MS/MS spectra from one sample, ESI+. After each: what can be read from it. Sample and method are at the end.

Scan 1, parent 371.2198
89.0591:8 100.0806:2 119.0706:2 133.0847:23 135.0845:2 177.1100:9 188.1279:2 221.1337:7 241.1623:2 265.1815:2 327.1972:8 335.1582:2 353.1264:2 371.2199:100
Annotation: Ion formula probably C21H32NaO4+. Another ion of the same compound would help confirm this. (p = 0.72). Observed at 2.4 min.
Peaks:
  371.2199: C21H32NaO4+ (precursor)
  265.1815: C16H25O3+
  119.0706: C5H11O3+

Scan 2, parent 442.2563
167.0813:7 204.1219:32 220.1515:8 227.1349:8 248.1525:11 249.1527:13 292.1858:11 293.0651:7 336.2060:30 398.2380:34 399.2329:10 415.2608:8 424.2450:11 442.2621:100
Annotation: Precursor loses H2O to 424.2450. Ranked ion formulas (unconfirmed): C21H36N3O7+, score 0.08. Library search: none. Observed at 2.5 min.

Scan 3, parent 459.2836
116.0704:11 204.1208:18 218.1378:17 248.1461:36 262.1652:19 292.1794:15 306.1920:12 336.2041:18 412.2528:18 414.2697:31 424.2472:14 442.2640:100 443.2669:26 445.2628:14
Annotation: Precursor loses H2O + NH3 to 424.2472. By mass alone: 116.0704 C5H10NO2+. No confident formula. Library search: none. Observed at 2.5 min.

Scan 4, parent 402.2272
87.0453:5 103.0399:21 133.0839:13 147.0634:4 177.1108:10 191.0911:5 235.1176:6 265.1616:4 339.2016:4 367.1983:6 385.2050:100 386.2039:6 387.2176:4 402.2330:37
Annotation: Ranked ion formulas (unconfirmed): C23H32NO5+, score 0.55. If C23H32NO5+: fragment formulas: 385.2050 C23H29O5+, 191.0911 C8H15O5+, 103.0399 C4H7O3+, 87.0453 C4H7O2+. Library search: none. Observed at 2.5 min.

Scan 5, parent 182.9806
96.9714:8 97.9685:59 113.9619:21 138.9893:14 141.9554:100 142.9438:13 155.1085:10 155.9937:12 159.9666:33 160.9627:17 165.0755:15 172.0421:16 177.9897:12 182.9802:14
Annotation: Reads as inorganic or metal-containing ion. A better scan would help confirm this. (p = 0.71). Observed at 2.5 min.

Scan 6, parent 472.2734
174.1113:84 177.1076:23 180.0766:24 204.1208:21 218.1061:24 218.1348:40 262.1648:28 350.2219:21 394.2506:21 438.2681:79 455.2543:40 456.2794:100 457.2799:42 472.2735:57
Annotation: No confident formula. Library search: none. Observed at 2.5 min.

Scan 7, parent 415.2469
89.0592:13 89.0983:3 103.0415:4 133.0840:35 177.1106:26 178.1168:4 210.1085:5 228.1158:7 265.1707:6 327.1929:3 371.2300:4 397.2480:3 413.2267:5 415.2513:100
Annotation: By mass alone: 89.0592 C4H9O2+. Often a marker: 89.0592 (polyethylene glycol unit); isomers are possible. No confident formula. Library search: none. Observed at 2.6 min.

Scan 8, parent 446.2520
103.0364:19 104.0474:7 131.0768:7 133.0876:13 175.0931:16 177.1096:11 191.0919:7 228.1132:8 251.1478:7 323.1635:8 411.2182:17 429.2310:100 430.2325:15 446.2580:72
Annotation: Precursor loses H2O + NH3 to 411.2182. No confident formula. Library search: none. Observed at 2.6 min.

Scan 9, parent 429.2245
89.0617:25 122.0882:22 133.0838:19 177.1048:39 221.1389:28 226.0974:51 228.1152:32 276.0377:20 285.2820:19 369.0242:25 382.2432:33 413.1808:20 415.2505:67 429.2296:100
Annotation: No confident formula. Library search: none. Observed at 2.6 min.

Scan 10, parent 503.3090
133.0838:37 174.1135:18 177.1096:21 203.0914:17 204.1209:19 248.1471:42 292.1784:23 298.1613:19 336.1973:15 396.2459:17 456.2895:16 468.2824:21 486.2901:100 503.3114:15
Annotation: Ion formula probably C22H47O12+. A better scan would help confirm this. Some main peaks are unassigned, so the spectrum may be mixed. Observed at 2.7 min.

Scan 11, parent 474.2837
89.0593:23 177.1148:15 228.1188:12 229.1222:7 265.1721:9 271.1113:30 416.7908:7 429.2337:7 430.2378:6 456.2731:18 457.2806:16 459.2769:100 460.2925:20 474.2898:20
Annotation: Precursor loses H2O to 456.2731. By mass alone: 89.0593 C4H9O2+. Often a marker: 89.0593 (polyethylene glycol unit); isomers are possible. No confident formula. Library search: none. Observed at 2.7 min.

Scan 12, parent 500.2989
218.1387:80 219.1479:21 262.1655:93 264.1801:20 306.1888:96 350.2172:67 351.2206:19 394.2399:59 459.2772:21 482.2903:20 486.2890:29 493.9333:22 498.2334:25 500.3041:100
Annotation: Precursor loses H2O to 482.2903. Ranked ion formulas (unconfirmed): C22H47NO9P+, score 0.73. The first would be C22H46NO9P as [M+H]+. If C22H47NO9P+: peaks explained: 482.2903 C22H45NO8P+, 306.1888 C14H28NO6+, 264.1801 C12H26NO5+, 262.1655 C12H24NO5+, 218.1387 C10H20NO4+. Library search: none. Observed at 2.7 min.

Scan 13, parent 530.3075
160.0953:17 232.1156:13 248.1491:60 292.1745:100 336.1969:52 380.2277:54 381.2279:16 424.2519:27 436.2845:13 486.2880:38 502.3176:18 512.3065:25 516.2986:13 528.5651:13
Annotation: Ranked ion formulas (unconfirmed): C28H45NNaO7+, score 0.09. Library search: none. Observed at 2.7 min.

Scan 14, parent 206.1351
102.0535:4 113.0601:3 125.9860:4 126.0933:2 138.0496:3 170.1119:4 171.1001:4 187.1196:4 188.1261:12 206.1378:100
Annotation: Precursor loses H2O to 188.1261. By mass alone: 102.0535 C4H8NO2+. No confident formula. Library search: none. Observed at 2.7 min.

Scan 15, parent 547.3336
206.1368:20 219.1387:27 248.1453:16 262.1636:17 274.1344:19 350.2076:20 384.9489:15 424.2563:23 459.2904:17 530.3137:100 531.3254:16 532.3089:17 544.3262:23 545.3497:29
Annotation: Ion formula probably C24H51O13+. A better scan would help confirm this. Some main peaks are unassigned, so the spectrum may be mixed. Observed at 2.8 min.

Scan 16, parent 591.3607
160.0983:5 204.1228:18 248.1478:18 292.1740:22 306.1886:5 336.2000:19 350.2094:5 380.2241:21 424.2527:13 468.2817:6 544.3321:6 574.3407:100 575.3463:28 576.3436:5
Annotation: Ion formula probably C26H55O14+. A better scan would help confirm this. Observed at 2.8 min.

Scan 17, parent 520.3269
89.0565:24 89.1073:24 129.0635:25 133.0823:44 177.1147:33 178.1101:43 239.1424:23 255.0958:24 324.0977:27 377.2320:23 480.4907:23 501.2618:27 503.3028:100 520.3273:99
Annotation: Ion formula probably C22H50NO12+. A better scan would help confirm this. Observed at 2.8 min.

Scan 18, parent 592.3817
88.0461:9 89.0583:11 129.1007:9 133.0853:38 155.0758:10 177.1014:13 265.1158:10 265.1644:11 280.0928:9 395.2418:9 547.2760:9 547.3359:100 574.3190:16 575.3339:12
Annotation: By mass alone: 89.0583 C4H9O2+. No confident formula. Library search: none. Observed at 2.9 min.

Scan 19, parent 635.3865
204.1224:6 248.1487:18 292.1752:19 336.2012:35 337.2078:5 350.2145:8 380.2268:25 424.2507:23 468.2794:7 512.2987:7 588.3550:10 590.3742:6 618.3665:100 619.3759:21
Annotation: Ion formula probably C28H59O15+. A better scan would help confirm this. Observed at 2.9 min.

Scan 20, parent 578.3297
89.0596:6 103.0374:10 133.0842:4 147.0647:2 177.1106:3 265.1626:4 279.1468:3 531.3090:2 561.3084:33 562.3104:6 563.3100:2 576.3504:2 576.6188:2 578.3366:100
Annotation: By mass alone: 103.0374 C4H7O3+, 89.0596 C4H9O2+. Often a marker: 89.0596 (polyethylene glycol unit); isomers are possible. Ranked ion formulas (unconfirmed): C31H48NO9+, score 0.14. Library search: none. Observed at 2.9 min.

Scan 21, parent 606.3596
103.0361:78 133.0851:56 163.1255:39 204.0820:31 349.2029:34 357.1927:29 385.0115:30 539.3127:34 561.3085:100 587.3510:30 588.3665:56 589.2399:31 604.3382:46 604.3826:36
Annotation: Ion formula probably C26H54NO14+. What was isolated is the M+2 isotope of that ion. Observed at 2.9 min.

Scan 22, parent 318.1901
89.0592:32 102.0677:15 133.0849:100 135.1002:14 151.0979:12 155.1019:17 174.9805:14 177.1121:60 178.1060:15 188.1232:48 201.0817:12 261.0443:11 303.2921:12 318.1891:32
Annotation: By mass alone: 135.1002 C6H15O3+, 89.0592 C4H9O2+. Often a marker: 89.0592 (polyethylene glycol unit); isomers are possible. No confident formula. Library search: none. Observed at 3.0 min.

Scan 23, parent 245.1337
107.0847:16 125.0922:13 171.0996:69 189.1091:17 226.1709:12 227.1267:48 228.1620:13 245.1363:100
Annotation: No confident formula. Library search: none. Observed at 3.0 min.

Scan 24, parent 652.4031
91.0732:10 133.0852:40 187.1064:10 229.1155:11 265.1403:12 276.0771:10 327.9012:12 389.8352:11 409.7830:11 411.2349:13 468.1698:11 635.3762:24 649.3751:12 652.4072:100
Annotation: Ion formula probably C28H62NO15+. A better scan would help confirm this. Observed at 3.1 min.

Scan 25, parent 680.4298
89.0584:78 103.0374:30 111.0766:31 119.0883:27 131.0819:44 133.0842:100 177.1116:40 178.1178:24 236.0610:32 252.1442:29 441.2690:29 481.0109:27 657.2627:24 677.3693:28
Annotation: By mass alone: 103.0374 C4H7O3+, 89.0584 C4H9O2+. Often a marker: 89.0584 (polyethylene glycol unit); isomers are possible. No confident formula. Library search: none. Observed at 3.1 min.

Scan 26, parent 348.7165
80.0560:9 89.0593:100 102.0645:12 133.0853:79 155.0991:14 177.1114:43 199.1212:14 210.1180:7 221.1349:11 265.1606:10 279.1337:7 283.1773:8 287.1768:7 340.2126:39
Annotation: By mass alone: 102.0645 C3H8N3O+, 89.0593 C4H9O2+. Often a marker: 89.0593 (polyethylene glycol unit); isomers are possible. No confident formula. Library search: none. Observed at 3.1 min.

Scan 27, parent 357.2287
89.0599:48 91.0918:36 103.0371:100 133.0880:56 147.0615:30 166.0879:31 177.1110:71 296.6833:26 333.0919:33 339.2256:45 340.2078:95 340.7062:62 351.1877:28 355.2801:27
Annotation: By mass alone: 103.0371 C4H7O3+, 89.0599 C4H9O2+. Often a marker: 89.0599 (polyethylene glycol unit); isomers are possible. No confident formula. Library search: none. Observed at 3.1 min.

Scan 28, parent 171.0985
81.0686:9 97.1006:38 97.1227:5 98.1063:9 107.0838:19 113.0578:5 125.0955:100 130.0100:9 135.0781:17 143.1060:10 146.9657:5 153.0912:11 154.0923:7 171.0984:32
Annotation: Precursor loses 2 H2O to 135.0781, CH2O2 + H2O to 107.0838. No confident formula. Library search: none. Observed at 3.1 min.

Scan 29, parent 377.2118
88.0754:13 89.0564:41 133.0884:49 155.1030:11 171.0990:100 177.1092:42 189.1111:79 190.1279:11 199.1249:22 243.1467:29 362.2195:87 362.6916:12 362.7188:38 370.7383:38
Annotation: Ion formula probably C18H33O8+. A better scan would help confirm this. Some main peaks are unassigned, so the spectrum may be mixed. Observed at 3.1 min.

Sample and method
Source: Homo sapiens
Instrument: maXis
Preparation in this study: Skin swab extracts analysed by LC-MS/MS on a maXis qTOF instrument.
Material: skin swab extract
Data set: skin swabs
Keywords: skin swabs, lesions
Accession: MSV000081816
